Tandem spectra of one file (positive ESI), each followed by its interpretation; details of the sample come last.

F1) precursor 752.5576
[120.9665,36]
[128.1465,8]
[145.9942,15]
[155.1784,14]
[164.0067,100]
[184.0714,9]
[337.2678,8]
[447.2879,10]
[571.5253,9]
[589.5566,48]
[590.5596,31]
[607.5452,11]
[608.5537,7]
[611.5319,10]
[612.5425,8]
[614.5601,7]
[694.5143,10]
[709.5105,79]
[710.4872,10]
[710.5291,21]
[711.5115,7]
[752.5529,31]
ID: Composition C41H80NNaO7P+; not identified further. A better scan would help confirm this. Retention time: 442 s.

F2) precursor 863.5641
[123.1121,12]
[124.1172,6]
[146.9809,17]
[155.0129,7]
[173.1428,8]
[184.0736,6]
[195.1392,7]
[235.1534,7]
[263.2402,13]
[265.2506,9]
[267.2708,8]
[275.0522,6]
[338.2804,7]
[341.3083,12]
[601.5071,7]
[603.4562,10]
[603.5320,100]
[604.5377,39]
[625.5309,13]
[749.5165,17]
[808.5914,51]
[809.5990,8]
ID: Best ion formula, uncertain: C45H84O13P+. Retention time: 449 s.

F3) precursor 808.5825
[95.0841,4]
[109.1031,2]
[124.9985,3]
[146.9814,100] C2H5NaO4P+
[147.9810,2]
[164.9922,8] C2H7NaO5P+
[184.0730,23]
[207.9994,8] C3H8NNaO6P+
[247.2319,2]
[265.2549,4]
[467.2505,11]
[504.3471,3]
[603.5302,20]
[604.5401,10]
[605.5312,3]
[625.5175,46]
[626.5182,13]
[627.5214,4]
[749.5049,23]
[750.5121,18]
[751.5104,6]
[808.5831,31] C44H84NNaO8P+ precursor
ID: Composition C44H84NNaO8P+; not identified further. Class: Glycerophospholipids. Confidence 0.95. Retention time: 474 s.

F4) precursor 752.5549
[99.1173,8] C7H15+
[120.9634,11]
[149.1334,8] C11H17+
[164.0083,100] C2H8NNaO4P+
[184.0743,18]
[240.0598,7]
[308.3014,7]
[447.2824,10]
[570.5326,9]
[589.4755,7]
[589.5546,45]
[590.5522,13]
[607.4579,7]
[607.5588,26]
[608.5577,10] C36H75NNaO4+
[611.5380,16] C39H72NaO3+
[613.5543,8] C39H74NaO3+
[615.5655,14]
[709.5109,85]
[710.5159,33]
[711.5165,10]
[752.5562,58] C41H80NNaO7P+ precursor
ID: Best ion formula, uncertain: C41H80NNaO7P+. Class: Glycerophospholipids. Confidence 0.75. Retention time: 476 s.

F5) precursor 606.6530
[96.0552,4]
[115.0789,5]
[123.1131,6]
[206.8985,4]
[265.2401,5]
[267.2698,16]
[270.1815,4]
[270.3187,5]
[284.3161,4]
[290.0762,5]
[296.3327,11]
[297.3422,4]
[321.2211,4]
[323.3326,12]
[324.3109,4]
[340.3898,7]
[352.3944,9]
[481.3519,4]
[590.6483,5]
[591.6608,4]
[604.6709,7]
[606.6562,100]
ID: Low-mass fragments fit 96.0552 C4H6N3+. Candidate ion formulas, none certain: C41H84NO+ 0.19. Retention time: 487 s.

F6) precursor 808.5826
[121.1003,5]
[146.9817,100] C2H5NaO4P+
[164.9907,4]
[184.0730,38]
[185.0710,2]
[207.9990,18] C3H8NNaO6P+
[265.2535,2]
[467.2498,3]
[468.2560,2]
[469.2690,2]
[603.5334,26]
[604.5359,8]
[605.5424,5]
[625.4101,2]
[625.5167,55]
[626.5167,17]
[627.5318,6] C39H72NaO4+
[749.5063,29] C41H75NaO8P+ (C3H9N lost)
[750.5107,11]
[751.5122,4]
[808.5803,35] C44H84NNaO8P+ precursor
ID: Composition C44H84NNaO8P+; not identified further. Class: Glycerophospholipids. Confidence 0.95. Retention time: 509 s.

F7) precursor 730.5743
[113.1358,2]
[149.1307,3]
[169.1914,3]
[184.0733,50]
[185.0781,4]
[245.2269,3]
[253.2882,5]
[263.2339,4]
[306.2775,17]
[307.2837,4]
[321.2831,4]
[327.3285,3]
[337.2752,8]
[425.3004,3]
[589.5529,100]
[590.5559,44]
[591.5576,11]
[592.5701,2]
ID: Composition C41H81NO7P+; not identified further. A better scan would help confirm this. Retention time: 515 s.

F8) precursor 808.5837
[104.1091,5]
[109.1008,6] C8H13+
[120.9653,9]
[135.1168,5] C10H15+
[146.9814,100] C2H5NaO4P+
[184.0729,33]
[185.0806,5] C9H13O4+
[207.9972,44]
[467.2526,13] C23H41NaO6P+
[603.5358,36]
[604.4966,5]
[604.5364,11]
[605.5488,8]
[606.5372,5]
[625.5173,57]
[626.5143,36]
[627.5128,8]
[627.5494,5]
[628.5342,6]
[749.5104,27] C41H75NaO8P+ (C3H9N lost)
[750.5153,11]
[808.5875,27] C44H84NNaO8P+ precursor
ID: Composition C44H84NNaO8P+; not identified further. Class: Glycerophospholipids. Confidence 0.95. Retention time: 542 s.

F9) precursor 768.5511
[109.1018,9] C8H13+
[120.9669,42]
[145.9998,21] C4H5NO3P+
[164.0065,100]
[184.0737,26]
[198.9776,7] C5H5NaO5P+
[199.1519,5]
[220.0389,5]
[265.2488,6]
[357.3492,6]
[443.2505,8]
[480.0967,5]
[584.5372,5] C37H71NNaO2+
[604.5747,6]
[605.5524,47]
[606.5452,19]
[627.5304,31] C39H72NaO4+
[628.5445,7]
[631.5687,8]
[725.5112,19] C39H75NaO8P+ (C2H5N lost)
[726.5129,7]
[727.5342,7]
ID: Composition C41H80NNaO8P+; not identified further. Class: Glycerophospholipids. Confidence 0.97. Retention time: 564 s.

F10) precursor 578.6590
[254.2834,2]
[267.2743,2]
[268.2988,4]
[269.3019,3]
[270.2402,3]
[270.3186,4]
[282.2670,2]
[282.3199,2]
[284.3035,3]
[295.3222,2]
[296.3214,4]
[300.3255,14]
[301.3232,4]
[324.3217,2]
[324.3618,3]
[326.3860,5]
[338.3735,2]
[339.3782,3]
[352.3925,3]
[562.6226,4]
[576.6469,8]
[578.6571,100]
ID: Best ion formula, uncertain: C40H84N+. Retention time: 607 s.

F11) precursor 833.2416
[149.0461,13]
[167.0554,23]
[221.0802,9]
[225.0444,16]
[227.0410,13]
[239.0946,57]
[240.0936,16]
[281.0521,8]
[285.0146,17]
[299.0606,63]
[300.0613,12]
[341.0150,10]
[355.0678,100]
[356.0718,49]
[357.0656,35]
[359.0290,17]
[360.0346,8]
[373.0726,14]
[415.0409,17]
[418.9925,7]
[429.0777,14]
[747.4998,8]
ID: Likely siloxane background ion. Confidence 0.95. Retention time: 616 s.

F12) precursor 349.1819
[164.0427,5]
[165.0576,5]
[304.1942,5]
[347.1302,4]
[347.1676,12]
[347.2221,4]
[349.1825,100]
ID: Best ion formula, uncertain: C21H22FN4+. Retention time: 725 s.

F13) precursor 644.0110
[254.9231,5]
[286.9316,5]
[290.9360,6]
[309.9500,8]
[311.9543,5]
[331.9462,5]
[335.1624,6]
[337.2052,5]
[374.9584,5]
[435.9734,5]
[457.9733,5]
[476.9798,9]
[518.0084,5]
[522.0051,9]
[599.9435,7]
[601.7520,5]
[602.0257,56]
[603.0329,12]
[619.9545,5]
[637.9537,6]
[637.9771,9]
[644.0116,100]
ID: Likely inorganic or metal-containing ion. Confidence 0.65. Retention time: 822 s.

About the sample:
MS platform: maXis
Study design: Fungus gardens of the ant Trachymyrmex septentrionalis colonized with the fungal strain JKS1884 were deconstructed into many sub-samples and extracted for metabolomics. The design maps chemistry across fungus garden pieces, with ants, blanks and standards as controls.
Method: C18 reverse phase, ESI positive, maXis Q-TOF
Run type: standard
Study: 3D Trachymyrmex septentrionalis fungus garden colonized with JKS1884 - deconstruction
Repository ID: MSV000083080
